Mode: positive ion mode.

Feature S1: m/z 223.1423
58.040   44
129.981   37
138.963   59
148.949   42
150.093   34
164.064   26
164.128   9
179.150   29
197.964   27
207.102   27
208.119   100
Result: [M]+ of C12H19N2O2; best candidate, uncertain: Neostigmine, CN(C)C(=O)Oc1cccc([N+](C)(C)C)c1. Much of the strong signal is not assigned to this ion. Observed at 2.6 min.

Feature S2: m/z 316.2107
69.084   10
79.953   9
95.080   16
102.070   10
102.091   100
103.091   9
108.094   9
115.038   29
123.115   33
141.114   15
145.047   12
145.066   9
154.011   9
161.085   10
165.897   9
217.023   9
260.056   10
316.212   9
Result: Tentative composition C16H30NO5+. A better scan would help confirm this. Observed at 3.0 min.
Candidates, with the chance of each: COC(=O)CCC(=O)OCCN1C(C)(C)CC(O)CC1(C)C as [M+H]+: 0.09 | CCC=CC[N+](C)(CCOC)CCOC(=O)CCC(=O)OC as [M]+: 0.04 | not listed: 0.87
Peak formulas, by exact mass: 102.091 = C5H12NO+ | 115.038 = C5H7O3+ | 123.115 = C9H15+ (C7H15NO5 lost) | 145.047 = C6H9O4+ (C10H21NO lost) | 145.066 = C10H9O+ (C6H21NO4 lost) | 316.212 = C16H30NO5+ (precursor)

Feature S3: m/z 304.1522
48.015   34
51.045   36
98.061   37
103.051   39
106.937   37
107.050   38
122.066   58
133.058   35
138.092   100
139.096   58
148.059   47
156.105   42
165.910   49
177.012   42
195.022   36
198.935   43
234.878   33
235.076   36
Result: Ion formula C17H22NO4+; adduct and structure open. A better scan would help confirm this. Much of the strong signal is not assigned to this ion. Observed at 2.8 min.

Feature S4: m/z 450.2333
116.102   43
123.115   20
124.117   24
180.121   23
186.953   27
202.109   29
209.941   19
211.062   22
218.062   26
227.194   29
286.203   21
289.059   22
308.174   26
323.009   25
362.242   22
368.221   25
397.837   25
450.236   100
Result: Tentative composition C24H33N3NaO4+. This ion alone may not settle the call. Observed at 3.3 min.
Peak formulas, by exact mass: 180.121 = C7H18NO4+ | 218.062 = C15H8NO+ | 450.236 = C24H33N3NaO4+ (precursor)

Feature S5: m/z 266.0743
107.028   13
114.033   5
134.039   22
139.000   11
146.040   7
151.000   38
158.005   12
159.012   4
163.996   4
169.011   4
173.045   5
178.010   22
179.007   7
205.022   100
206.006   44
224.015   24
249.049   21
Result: [M+H]+ of C12H12FN3OS; best candidate, uncertain: NCCNC(=O)c1ncsc1-c1cccc(F)c1. Observed at 3.2 min.
Candidates for C12H12FN3OS [M+H]+, with the chance of each: NCCNC(=O)c1ncsc1-c1cccc(F)c1: 0.59 | NCCNC(=O)c1ncsc1-c1ccccc1F: 0.06 | not listed: 0.35
Peak formulas, by exact mass: 139.000 = C7H4FS+ (C5H9N3O lost) | 146.040 = C9H5FN+ (C3H8N2OS lost) | 151.000 = C8H4FS+ (C4H9N3O lost) | 178.010 = C9H5FNS+ (C3H8N2O lost) | 179.007 = C8H4FN2S+ (C4H9NO lost) | 205.022 = C10H6FN2S+ (C2H7NO lost) | 206.006 = C10H5FNOS+ (C2H8N2 lost) | 249.049 = C12H10FN2OS+ (NH3 lost)

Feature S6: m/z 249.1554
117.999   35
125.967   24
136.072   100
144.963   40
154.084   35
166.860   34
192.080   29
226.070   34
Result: Ion formula C12H22N2NaO2+; adduct and structure open. A better scan would help confirm this. Much of the strong signal is not assigned to this ion. Observed at 2.6 min.

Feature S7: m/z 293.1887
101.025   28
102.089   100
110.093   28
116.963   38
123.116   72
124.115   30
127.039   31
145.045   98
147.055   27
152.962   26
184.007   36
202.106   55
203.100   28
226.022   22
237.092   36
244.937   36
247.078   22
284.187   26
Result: Tentative composition C16H25N2O3+. A better scan would help confirm this. Much of the strong signal is not assigned to this ion. Observed at 3.0 min.

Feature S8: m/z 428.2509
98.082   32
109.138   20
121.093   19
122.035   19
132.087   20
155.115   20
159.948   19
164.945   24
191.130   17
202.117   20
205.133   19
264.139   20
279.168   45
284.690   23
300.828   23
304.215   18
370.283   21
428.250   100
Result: [M+H]+ of C24H33N3O4; best candidate, uncertain: Ranolazine, COc1ccccc1OCC(O)CN1CCN(CC(=O)Nc2c(C)cccc2C)CC1. A better scan would help confirm this. Observed at 3.2 min.
Candidates for C24H33N3O4 [M+H]+, with the chance of each: Ranolazine, COc1ccccc1OCC(O)CN1CCN(CC(=O)Nc2c(C)cccc2C)CC1: 0.56 | not listed: 0.44
Peak formulas, by exact mass: 122.035 = C5H4N3O+ | 202.117 = C8H16N3O3+ | 205.133 = C12H17N2O+ | 264.139 = C18H18NO+ (C6H16N2O3 lost) | 279.168 = C15H23N2O3+ (C9H11NO lost) | 428.250 = C24H34N3O4+ (precursor)

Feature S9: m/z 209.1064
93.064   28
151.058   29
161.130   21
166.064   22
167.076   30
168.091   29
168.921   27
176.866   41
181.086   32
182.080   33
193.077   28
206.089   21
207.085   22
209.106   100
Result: Ion formula C14H13N2+; adduct and structure open. A better scan would help confirm this. Observed at 3.2 min.

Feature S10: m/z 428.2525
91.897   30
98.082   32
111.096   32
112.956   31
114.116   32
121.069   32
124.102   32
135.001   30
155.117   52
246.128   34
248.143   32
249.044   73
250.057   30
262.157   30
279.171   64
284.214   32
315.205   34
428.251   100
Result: Tentative composition C24H34N3O4+. A better scan would help confirm this. Much of the strong signal is not assigned to this ion. Observed at 3.3 min.

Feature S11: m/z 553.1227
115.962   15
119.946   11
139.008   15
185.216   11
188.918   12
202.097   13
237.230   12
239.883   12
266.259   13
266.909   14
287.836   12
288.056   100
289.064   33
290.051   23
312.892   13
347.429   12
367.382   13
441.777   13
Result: [2M+Na]+ of C12H12FN3OS; best candidate, uncertain: NCCNC(=O)c1ncsc1-c1cccc(F)c1. This ion alone may not settle the call. Observed at 3.2 min.

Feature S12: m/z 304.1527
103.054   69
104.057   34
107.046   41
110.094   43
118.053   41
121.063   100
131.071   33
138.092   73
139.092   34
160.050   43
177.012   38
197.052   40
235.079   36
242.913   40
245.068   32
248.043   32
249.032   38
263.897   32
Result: C17H22NO4+; most likely C17H21NO4 as [M+H]+. No structure assigned. Much of the strong signal is not assigned to this ion. Observed at 2.8 min.

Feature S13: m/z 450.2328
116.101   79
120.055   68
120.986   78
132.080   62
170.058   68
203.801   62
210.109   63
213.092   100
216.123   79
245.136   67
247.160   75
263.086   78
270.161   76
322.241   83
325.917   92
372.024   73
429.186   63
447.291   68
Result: [M+Na]+ of C24H33N3O4; best candidate, uncertain: Ranolazine, COc1ccccc1OCC(O)CN1CCN(CC(=O)Nc2c(C)cccc2C)CC1. This ion alone may not settle the call. Observed at 3.4 min.
Peak formulas, by exact mass: 120.055 = C6H6N3+ | 210.109 = C9H17NNaO3+ | 213.092 = C14H13O2+ | 216.123 = C10H18NO4+ | 270.161 = C16H20N3O+ (C8H13NaO3 lost)

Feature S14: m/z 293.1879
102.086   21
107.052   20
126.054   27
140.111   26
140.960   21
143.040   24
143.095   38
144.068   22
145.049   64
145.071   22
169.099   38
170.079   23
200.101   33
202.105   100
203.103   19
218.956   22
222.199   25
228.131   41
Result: Tentative composition C16H25N2O3+. A better scan would help confirm this. Much of the strong signal is not assigned to this ion. Observed at 2.9 min.

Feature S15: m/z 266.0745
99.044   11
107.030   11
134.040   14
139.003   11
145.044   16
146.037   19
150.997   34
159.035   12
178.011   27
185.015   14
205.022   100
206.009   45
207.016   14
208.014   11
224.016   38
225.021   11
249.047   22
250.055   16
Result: [M+H]+ of C12H12FN3OS; best candidate, uncertain: NCCNC(=O)c1ncsc1-c1cccc(F)c1. Class: Azoles. Observed at 3.2 min.
Candidates for C12H12FN3OS [M+H]+, with the chance of each: NCCNC(=O)c1ncsc1-c1cccc(F)c1: 0.66 | NCCNC(=O)c1ncsc1-c1ccccc1F: 0.10 | NCCNC(=O)c1ncsc1-c1ccc(F)cc1: 0.06 | not listed: 0.18
Peak formulas, by exact mass: 107.030 = C7H4F+ (C5H9N3OS lost) | 134.040 = C8H5FN+ (C4H8N2OS lost) | 146.037 = C4H8N3OS+ (C8H5F lost) | 159.035 = C9H4FN2+ (C3H9NOS lost) | 178.011 = C9H5FNS+ (C3H8N2O lost) | 205.022 = C10H6FN2S+ (C2H7NO lost) | 249.047 = C12H10FN2OS+ (NH3 lost)

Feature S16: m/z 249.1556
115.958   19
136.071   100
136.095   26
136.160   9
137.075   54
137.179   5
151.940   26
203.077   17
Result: Ion formula C12H22N2NaO2+; adduct and structure open. A better scan would help confirm this. Much of the strong signal is not assigned to this ion. Observed at 2.6 min.

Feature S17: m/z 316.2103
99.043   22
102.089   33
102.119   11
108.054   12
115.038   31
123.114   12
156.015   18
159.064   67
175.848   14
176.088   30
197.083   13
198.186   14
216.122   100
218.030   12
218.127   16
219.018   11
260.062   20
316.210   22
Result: Tentative composition C16H30NO5+. Observed at 2.9 min.

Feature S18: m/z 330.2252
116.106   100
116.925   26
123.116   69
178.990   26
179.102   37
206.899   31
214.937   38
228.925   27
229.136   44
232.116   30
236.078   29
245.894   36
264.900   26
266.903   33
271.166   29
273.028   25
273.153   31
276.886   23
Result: Tentative composition C17H32NO5+. A better scan would help confirm this. Much of the strong signal is not assigned to this ion. Observed at 3.1 min.

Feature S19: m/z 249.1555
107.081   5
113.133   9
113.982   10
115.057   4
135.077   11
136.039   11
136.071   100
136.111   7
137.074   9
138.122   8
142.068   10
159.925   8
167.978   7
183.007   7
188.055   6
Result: Ion formula C12H22N2NaO2+; adduct and structure open. A better scan would help confirm this. Observed at 2.6 min.
Peak formulas, by exact mass: 113.133 = C8H17+ (C4H5N2NaO2 lost) | 135.077 = C7H12NaO+ (C5H10N2O lost) | 136.071 = C6H11NNaO+ (C6H11NO lost)

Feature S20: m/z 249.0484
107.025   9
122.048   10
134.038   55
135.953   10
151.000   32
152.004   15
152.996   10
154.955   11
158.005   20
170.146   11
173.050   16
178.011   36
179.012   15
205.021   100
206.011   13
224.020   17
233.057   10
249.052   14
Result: Tentative composition C12H10FN2OS+. Observed at 3.3 min.
Peak formulas, by exact mass: 134.038 = C8H5FN+ (C4H5NOS lost) | 151.000 = C8H4FS+ (C4H6N2O lost) | 173.050 = C10H6FN2+ (C2H4OS lost) | 178.011 = C9H5FNS+ (C3H5NO lost) | 205.021 = C10H6FN2S+ (C2H4O lost)

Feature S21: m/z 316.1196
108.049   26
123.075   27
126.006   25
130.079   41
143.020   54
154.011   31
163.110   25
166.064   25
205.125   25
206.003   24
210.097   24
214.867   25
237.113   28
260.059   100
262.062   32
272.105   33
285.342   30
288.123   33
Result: [M+H]+ of C17H18ClN3O; best candidate, uncertain: Bumetrizole, Cc1cc(-n2nc3ccc(Cl)cc3n2)c(O)c(C(C)(C)C)c1. Much of the strong signal is not assigned to this ion. Observed at 1.5 min.

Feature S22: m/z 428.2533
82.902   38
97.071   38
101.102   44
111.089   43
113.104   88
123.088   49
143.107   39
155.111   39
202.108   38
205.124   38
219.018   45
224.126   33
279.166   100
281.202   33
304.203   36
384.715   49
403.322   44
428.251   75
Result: [M+H]+ of C24H33N3O4; best candidate, uncertain: Ranolazine, COc1ccccc1OCC(O)CN1CCN(CC(=O)Nc2c(C)cccc2C)CC1. Observed at 3.2 min.

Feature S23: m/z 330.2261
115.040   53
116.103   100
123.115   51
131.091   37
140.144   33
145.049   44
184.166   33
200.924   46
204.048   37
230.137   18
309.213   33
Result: Ion formula C17H32NO5+; adduct and structure open. A better scan would help confirm this. Observed at 3.1 min.

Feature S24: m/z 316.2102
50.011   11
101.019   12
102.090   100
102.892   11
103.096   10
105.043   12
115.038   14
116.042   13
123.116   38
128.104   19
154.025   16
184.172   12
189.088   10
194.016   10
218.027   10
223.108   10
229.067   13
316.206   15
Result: Tentative composition C16H30NO5+. A better scan would help confirm this. Observed at 3.0 min.
Candidates, with the chance of each: COC(=O)CCC(=O)OCCN1C(C)(C)CC(O)CC1(C)C as [M+H]+: 0.09 | CCC=CC[N+](C)(CCOC)CCOC(=O)CCC(=O)OC as [M]+: 0.04 | not listed: 0.87
Peak formulas, by exact mass: 102.090 = C5H12NO+ | 115.038 = C5H7O3+ | 123.116 = C9H15+ (C7H15NO5 lost)

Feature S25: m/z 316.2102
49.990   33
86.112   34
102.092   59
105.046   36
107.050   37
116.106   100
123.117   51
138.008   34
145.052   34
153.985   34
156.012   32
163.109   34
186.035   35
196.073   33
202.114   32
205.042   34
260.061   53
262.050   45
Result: Tentative composition C16H30NO5+. A better scan would help confirm this. Much of the strong signal is not assigned to this ion. Observed at 2.9 min.

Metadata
Instrument: maXis
Dose: 10 µM
Run type: standard
Extract: methanol
Study: NIH Pharmacologically Active Library
Accession: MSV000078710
